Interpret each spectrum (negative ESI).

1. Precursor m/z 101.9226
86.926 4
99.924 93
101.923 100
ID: Likely inorganic or metal-containing ion. A better scan would help confirm this. Estimated probability 0.78. The spectrum may be mixed. RT = 38.7 min Energy setting: 21.5.

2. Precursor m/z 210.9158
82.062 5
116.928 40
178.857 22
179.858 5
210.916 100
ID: Likely inorganic or metal-containing ion. A better scan would help confirm this. Estimated probability 0.78. RT = 38.7 min Energy setting: 21.5.

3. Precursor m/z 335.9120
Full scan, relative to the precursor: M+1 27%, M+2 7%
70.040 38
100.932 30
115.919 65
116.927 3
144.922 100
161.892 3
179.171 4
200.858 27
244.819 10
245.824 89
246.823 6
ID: Likely inorganic or metal-containing ion. Estimated probability 0.80. RT = 38.7 min Energy setting: 21.5.

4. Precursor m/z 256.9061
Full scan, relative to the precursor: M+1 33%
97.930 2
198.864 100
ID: Likely inorganic or metal-containing ion. A better scan would help confirm this. Estimated probability 0.78. RT = 38.7 min Energy setting: 21.5.

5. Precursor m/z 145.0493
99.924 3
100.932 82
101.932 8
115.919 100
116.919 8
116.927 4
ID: Likely inorganic or metal-containing ion. Estimated probability 0.80. The spectrum may be mixed. RT = 38.7 min Energy setting: 21.5.

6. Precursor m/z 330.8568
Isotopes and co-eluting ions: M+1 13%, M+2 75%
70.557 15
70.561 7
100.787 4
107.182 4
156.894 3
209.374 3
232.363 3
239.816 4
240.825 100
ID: Likely inorganic or metal-containing ion. A better scan would help confirm this. Estimated probability 0.78. RT = 38.7 min Energy setting: 21.5.

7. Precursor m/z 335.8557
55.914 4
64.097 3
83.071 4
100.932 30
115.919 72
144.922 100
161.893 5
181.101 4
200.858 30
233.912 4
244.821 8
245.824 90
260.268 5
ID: Likely inorganic or metal-containing ion. Estimated probability 0.80. The spectrum may be mixed. RT = 38.7 min Energy setting: 21.5.

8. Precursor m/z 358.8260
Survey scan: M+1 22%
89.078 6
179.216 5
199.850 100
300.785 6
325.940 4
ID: Likely inorganic or metal-containing ion. Estimated probability 0.65. RT = 38.7 min Energy setting: 21.5.

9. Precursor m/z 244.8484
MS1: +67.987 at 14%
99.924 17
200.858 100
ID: Likely inorganic or metal-containing ion. A better scan would help confirm this. Estimated probability 0.78. RT = 38.7 min Energy setting: 21.5.

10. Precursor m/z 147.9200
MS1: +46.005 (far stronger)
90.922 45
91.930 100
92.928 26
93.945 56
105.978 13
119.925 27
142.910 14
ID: Likely inorganic or metal-containing ion. Estimated probability 0.80. RT = 38.7 min Energy setting: 21.5.

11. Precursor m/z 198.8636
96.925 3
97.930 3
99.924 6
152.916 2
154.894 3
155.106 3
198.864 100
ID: Likely inorganic or metal-containing ion. Estimated probability 0.80. RT = 38.7 min Energy setting: 21.5.

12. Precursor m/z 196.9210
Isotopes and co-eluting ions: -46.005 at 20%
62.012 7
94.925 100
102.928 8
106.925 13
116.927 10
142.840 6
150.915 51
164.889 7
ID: Likely inorganic or metal-containing ion. A better scan would help confirm this. Estimated probability 0.78. RT = 38.7 min Energy setting: 21.5.

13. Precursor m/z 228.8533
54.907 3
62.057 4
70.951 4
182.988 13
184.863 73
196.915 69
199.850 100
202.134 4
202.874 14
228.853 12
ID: Likely inorganic or metal-containing ion. Estimated probability 0.80. The spectrum may be mixed. RT = 38.7 min Energy setting: 21.5.

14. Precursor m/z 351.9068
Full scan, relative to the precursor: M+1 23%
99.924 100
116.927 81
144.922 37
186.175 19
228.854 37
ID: Likely inorganic or metal-containing ion. Estimated probability 0.80. RT = 38.7 min Energy setting: 21.5.

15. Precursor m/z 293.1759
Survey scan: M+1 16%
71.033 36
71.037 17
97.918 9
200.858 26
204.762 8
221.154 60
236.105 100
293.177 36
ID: C17H25O4-; most likely C17H26O4 as [M-H]-. No structure assigned. A better scan would help confirm this. Estimated probability 0.92. RT = 38.7 min Energy setting: 21.5.
Chance of each structure for C17H26O4 [M-H]-: 0.33 CC(C)(C)C1=CC(O)(CCC(=O)O)C=C(C(C)(C)C)C1=O; 0.04 CCOC(=O)C1=CC(O)(C(C)(C)C)C(=O)C(C(C)(C)C)=C1; 0.04 (3,5-ditert-butyl-4-hydroxyphenyl) 3-hydroxypropanoate, CC(C)(C)c1cc(OC(=O)CCO)cc(C(C)(C)C)c1O; 0.59 none of these
Assigned peaks: 293.177 C17H25O4- (precursor); 236.105 C13H16O4-•; 221.154 C14H21O2- loss of C3H4O2

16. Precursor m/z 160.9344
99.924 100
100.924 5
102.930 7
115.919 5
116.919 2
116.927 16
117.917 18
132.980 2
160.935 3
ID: Likely inorganic or metal-containing ion. Estimated probability 0.80. The spectrum may be mixed. RT = 38.7 min Energy setting: 21.5.

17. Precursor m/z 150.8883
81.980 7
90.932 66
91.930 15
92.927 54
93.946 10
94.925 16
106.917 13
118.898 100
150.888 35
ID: Likely inorganic or metal-containing ion. Estimated probability 0.80. The spectrum may be mixed. RT = 38.7 min Energy setting: 21.5.

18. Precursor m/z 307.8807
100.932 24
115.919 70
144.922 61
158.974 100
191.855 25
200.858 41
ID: Likely inorganic or metal-containing ion. Estimated probability 0.80. RT = 38.7 min Energy setting: 21.5.

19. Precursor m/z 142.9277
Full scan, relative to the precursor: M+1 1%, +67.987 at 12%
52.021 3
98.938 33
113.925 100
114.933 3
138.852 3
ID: Likely inorganic or metal-containing ion. A better scan would help confirm this. Estimated probability 0.78. RT = 38.8 min Energy setting: 21.5.

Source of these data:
Organism or sample type: Solanum lycopersicum
MS platform: Thermo Q Exactive Plus Orbitrap
Sample: treatment: hypoxia (48 h waterlogging); extract: isopropanol/chloroform/methanol lipid extraction; strain: Moneymaker; method: C30 reversed phase, negative mode; material: roots; chromatography: Reversed phase; Thermo Accucore C30 (150 x 2.1mm,2.6um)
Title: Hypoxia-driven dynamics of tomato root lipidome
